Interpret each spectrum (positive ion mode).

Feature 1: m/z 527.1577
527.162:37[precursor] 509.126:7 436.018:9 425.014:7 378.941:12 367.108:11 366.107:19 365.105:100[C12H22NaO11+ (C6H10O5 lost)] 347.089:6 305.068:6 303.989:8 296.881:8 295.916:7 295.075:7 290.886:6 277.089:12[C9H18NaO8+] 246.046:7 226.956:6 226.163:8 210.947:7 203.050:8 201.023:8[C4H9O9+] 185.038:6 182.892:7 164.915:18 156.947:13 144.135:9 80.943:8
Call: C18H32NaO16+; most likely C18H32O16 as [M+Na]+. No structure assigned. Likely class: Organooxygen compounds. (p = 0.90). Elutes at 15 s.

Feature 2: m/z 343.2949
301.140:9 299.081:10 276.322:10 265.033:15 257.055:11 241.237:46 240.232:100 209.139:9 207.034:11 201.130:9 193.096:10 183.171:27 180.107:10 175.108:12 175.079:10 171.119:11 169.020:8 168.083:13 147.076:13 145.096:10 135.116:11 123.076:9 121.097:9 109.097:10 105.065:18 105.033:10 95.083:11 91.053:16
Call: Ion formula C19H39N2O3+; adduct and structure open. Much of the strong signal is not assigned to this ion. Elutes at 306 s.

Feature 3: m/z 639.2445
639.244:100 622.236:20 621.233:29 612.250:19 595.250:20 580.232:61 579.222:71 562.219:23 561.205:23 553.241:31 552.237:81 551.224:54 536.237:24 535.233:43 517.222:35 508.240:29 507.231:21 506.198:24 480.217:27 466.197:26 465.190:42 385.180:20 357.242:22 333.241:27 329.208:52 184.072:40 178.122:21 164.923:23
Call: Losses from the precursor: H2O to 621.233, C2H4O2 to 579.222. Formula candidates: C35H35N4O8+, score 0.19; C29H37F2N4O10+, score 0.10. Elutes at 433 s.

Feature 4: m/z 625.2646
625.266:100[precursor] 623.401:11 623.255:17 608.269:12 607.252:13[C35H35N4O6+ (H2O lost)] 581.276:41[C34H37N4O5+ (CO2 lost)] 567.259:12[C33H35N4O5+ (C2H2O2 lost)] 566.254:16 565.242:53[C33H33N4O5+ (C2H4O2 lost)] 563.226:20[C33H31N4O5+ (C2H6O2 lost)] 539.261:12 538.255:72 537.250:13[C32H33N4O4+ (C3H4O3 lost)] 536.234:22 526.250:10 521.255:19 519.238:12 504.242:10[C33H32N2O3+•] 503.239:20[C29H33N3O5+•] 494.259:15[C32H34N2O3+•] 492.219:19[C32H30NO4+ (C3H7N3O3 lost)] 491.254:11 491.201:12[C34H25N3O+•] 477.263:16 467.228:13[C25H31N4O5+ (C10H6O2 lost)] 466.237:20[C31H32NO3+ (C4H5N3O4 lost)] 465.227:11 349.211:10[C19H29N2O4+]
Call: Best ion formula, uncertain: C35H37N4O7+. (p = 0.80). Elutes at 468 s.

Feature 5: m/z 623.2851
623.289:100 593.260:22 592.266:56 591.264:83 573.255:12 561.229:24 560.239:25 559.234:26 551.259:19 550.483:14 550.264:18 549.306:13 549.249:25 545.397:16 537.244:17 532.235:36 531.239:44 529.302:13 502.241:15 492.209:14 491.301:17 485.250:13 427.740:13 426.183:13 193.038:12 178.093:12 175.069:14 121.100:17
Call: Best ion formula, uncertain: C36H39N4O6+. A better scan would help confirm this. Elutes at 486 s.

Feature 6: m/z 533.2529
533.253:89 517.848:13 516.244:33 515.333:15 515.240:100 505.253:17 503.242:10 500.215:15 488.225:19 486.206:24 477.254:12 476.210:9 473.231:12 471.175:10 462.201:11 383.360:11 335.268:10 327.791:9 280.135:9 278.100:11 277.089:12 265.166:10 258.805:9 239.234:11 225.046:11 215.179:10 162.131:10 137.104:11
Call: Losses from the precursor: CH2O to 503.242, C2H4O2 to 473.231. Elutes at 491 s.

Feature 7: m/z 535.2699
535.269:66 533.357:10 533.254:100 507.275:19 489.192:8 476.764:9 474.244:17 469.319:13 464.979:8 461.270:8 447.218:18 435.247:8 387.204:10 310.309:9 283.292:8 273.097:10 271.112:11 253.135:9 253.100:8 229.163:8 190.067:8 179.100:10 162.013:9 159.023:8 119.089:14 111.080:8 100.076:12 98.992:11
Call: Losses from the precursor: CO to 507.275. By mass alone: 100.076 C5H10NO+. Elutes at 500 s.

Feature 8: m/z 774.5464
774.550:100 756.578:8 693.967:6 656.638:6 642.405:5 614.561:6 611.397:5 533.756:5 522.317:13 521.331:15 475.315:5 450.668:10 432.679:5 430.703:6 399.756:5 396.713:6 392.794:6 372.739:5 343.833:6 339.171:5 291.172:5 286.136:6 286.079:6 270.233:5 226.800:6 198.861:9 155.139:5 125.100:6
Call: Best ion formula, uncertain: C43H77NNaO9+. This ion alone may not settle the call. Elutes at 582 s.

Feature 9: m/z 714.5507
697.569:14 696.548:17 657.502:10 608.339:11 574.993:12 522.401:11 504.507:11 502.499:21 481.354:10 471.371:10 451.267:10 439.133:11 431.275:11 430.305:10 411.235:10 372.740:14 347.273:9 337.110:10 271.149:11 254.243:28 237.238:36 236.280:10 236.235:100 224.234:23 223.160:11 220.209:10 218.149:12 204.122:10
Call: Ion formula C40H76NO9+; adduct and structure open. Much of the strong signal is not assigned to this ion. Elutes at 593 s.

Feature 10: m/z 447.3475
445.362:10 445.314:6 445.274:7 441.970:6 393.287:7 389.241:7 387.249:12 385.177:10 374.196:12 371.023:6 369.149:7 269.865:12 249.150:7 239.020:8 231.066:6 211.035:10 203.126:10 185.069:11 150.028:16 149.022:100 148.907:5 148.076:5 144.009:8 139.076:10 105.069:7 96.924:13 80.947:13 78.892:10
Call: Best ion formula, uncertain: C28H47O4+. A better scan would help confirm this. Elutes at 594 s.

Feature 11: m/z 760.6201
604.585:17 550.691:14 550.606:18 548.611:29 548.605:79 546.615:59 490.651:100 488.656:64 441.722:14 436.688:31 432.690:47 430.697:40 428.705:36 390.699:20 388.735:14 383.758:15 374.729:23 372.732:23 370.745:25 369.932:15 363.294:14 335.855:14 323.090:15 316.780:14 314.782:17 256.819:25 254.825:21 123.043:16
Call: Best ion formula, uncertain: C43H87NO7P+. Much of the strong signal is not assigned to this ion. Elutes at 621 s.

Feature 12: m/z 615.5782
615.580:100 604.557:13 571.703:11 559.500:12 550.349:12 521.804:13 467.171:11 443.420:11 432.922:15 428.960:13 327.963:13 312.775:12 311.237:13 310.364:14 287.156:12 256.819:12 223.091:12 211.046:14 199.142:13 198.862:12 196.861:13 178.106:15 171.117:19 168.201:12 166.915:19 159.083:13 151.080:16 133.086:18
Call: Best ion formula, uncertain: C38H76N2NaO2+. This ion alone may not settle the call. Much of the strong signal is not assigned to this ion. Elutes at 633 s.

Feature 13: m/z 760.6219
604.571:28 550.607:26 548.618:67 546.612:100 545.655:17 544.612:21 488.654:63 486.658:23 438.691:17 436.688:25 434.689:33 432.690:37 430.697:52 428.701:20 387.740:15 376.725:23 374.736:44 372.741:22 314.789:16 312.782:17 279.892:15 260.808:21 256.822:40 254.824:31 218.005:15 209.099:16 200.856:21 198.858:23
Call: Best ion formula, uncertain: C43H87NO7P+. Much of the strong signal is not assigned to this ion. Elutes at 649 s.

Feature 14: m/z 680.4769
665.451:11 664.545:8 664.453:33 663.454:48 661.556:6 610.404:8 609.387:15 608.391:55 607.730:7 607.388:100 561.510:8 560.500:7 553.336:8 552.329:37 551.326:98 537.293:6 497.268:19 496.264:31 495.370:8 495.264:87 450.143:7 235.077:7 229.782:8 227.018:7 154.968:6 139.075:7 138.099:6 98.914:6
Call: Best ion formula, uncertain: C42H67NO4P+. Elutes at 666 s.

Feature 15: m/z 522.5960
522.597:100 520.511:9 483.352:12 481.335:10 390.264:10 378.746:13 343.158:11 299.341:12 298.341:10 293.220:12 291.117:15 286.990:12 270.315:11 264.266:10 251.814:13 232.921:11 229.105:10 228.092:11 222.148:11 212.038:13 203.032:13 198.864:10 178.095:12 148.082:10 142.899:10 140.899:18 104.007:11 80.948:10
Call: Best ion formula, uncertain: C36H76N+. Much of the strong signal is not assigned to this ion. Elutes at 666 s.

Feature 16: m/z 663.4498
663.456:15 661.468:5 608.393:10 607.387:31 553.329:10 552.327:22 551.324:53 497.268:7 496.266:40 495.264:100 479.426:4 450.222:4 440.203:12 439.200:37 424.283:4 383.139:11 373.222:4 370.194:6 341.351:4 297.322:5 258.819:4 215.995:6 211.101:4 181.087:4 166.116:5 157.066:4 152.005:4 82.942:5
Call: Ion formula C42H64O4P+; adduct and structure open. A better scan would help confirm this. Elutes at 667 s.

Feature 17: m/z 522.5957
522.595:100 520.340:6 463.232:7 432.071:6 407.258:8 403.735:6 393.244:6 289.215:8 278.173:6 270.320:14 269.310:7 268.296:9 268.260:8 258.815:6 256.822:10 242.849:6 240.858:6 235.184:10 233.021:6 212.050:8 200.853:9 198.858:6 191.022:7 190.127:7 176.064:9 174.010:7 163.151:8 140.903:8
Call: Best ion formula, uncertain: C36H76N+. Elutes at 690 s.

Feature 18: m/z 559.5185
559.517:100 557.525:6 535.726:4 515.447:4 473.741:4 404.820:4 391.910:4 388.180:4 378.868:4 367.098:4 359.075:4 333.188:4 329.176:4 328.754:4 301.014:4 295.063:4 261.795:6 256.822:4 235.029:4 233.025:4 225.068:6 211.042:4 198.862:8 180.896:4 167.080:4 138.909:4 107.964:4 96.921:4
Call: Best ion formula, uncertain: C34H68N2NaO2+. This ion alone may not settle the call. Elutes at 730 s.

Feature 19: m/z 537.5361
537.540:6[precursor] 379.124:7 360.837:6 320.200:5 311.313:6 305.945:5 299.307:15[C18H39N2O+] 290.997:6 283.283:16 282.279:100[C18H36NO+] 281.294:19[C18H37N2+] 265.834:5 262.275:6 255.059:6 233.032:6 230.900:5 226.024:7 206.894:6 203.892:5 196.861:5 191.033:6 186.120:6 184.885:6 125.139:6 124.832:5 104.006:6 80.944:9 66.031:5
Call: C34H69N2O2+; most likely C34H68N2O2 as [M+H]+. No structure assigned. Likely class: Fatty Acyls. (p = 0.74). Elutes at 730 s.
Candidates for C34H68N2O2 [M+H]+, with the chance of each: N-[2-(hexadecanoylamino)ethyl]hexadecanamide, CCCCCCCCCCCCCCCC(=O)NCCNC(=O)CCCCCCCCCCCCCCC (38%); 2-hexyl-N-[2-(2-hexyldecanoylamino)ethyl]decanamide, CCCCCCCCC(CCCCCC)C(=O)NCCNC(=O)C(CCCCCC)CCCCCCCC (5%); not listed (57%)

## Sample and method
Source given for the study: Porites
Mass spectrometer: maXis
Sample: method: maXis QTOF
Study: Coral Interface Metabolomics
Tags: Coral
MassIVE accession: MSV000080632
